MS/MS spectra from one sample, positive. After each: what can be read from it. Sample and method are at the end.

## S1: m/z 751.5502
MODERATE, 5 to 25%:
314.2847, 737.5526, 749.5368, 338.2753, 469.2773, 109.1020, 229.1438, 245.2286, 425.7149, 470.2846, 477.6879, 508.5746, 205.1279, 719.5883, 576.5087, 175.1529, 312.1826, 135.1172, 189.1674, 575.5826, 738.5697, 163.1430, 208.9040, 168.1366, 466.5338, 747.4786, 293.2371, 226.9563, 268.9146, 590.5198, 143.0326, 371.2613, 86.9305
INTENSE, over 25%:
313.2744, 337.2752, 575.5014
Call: Ion formula probably C40H80O10P+. Retention 538 s.
Fragment ions: 575.5826 C39H75O2+ | 371.2613 C24H35O3+ | 337.2752 C21H37O3+ | 313.2744 C19H37O3+ | 245.2286 C18H29+ | 229.1438 C12H21O4+ | 226.9563 C4H4O9P+ | 143.0326 C6H7O4+ | 135.1172 C10H15+ | 109.1020 C8H13+

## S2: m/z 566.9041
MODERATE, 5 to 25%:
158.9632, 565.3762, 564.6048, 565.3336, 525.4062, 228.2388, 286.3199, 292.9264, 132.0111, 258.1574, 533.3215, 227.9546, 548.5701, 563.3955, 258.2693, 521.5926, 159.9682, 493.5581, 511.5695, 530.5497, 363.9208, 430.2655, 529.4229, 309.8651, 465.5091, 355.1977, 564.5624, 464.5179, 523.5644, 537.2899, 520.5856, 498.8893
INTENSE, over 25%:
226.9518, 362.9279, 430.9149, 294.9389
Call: Likely inorganic or metal-containing ion. This scan alone may not settle the call. Retention 733 s.

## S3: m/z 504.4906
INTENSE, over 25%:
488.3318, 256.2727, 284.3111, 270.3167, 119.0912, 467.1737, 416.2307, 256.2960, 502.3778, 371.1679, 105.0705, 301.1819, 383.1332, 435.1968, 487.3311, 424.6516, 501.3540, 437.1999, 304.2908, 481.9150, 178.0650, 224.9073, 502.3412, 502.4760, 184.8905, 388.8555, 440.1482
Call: Ion formula probably C32H67KN+. Another ion of the same compound would help confirm this. Much of the strong signal is not assigned to this ion. Retention 624 s.

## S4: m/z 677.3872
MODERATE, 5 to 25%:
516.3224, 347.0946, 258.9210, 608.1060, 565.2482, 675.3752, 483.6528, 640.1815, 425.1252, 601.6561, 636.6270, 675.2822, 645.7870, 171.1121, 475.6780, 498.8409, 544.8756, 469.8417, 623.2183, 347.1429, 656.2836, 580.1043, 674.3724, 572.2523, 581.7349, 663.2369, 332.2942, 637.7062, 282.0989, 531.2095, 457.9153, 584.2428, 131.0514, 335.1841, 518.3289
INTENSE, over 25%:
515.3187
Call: Ion formula probably C35H58NaO11+. Retention 278 s.

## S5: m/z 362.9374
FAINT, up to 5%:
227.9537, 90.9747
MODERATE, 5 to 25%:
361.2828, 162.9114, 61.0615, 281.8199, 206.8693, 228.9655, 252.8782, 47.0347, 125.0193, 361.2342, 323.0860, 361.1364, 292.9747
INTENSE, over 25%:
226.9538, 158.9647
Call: Likely inorganic or metal-containing ion. Retention 680 s.

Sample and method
Source: Cyanobacteria
MS platform: maXis
Preparation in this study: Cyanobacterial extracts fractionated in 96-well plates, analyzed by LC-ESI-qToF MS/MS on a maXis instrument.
Method: LC-ESI-qToF MS/MS, maXis
Title: Cyanobacteria
Accession: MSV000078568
